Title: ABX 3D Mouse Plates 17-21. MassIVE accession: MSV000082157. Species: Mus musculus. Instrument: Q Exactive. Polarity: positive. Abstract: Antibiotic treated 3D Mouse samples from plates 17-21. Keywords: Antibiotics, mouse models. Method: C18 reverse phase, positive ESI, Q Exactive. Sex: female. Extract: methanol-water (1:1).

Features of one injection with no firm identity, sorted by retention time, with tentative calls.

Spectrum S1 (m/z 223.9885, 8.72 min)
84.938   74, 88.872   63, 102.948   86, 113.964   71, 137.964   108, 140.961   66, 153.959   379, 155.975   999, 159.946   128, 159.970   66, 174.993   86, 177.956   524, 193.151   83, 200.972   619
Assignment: Likely inorganic or metal-containing ion.

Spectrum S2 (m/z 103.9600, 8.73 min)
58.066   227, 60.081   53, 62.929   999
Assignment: Likely inorganic or metal-containing ion.

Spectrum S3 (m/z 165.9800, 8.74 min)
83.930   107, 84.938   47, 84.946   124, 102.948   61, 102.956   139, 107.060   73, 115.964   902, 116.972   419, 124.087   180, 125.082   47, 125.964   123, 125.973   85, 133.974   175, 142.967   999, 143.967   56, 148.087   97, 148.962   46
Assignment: Likely inorganic or metal-containing ion.

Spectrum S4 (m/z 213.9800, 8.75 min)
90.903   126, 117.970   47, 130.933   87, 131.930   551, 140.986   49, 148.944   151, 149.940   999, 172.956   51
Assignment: Likely inorganic or metal-containing ion.

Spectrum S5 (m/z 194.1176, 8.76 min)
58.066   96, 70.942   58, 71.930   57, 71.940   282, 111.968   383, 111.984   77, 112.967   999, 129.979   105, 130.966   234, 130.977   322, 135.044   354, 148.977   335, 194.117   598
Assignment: Precursor loses C3H9N to 135.044. Ion formula probably C11H16NO2+. Some main peaks are unassigned, so the spectrum may be mixed.

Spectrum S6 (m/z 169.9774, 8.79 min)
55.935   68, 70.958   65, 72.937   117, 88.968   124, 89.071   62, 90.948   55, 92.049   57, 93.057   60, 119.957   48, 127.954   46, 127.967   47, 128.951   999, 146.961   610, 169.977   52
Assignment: Likely inorganic or metal-containing ion.

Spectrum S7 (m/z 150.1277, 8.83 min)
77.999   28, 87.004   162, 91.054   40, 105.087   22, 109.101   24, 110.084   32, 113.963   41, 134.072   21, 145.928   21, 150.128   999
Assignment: Precursor loses C3H9N to 91.054. Ion formula probably C10H16N+.

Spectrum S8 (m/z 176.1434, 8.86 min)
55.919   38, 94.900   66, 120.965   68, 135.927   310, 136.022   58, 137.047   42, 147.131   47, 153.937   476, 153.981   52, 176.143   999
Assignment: Likely inorganic or metal-containing ion.
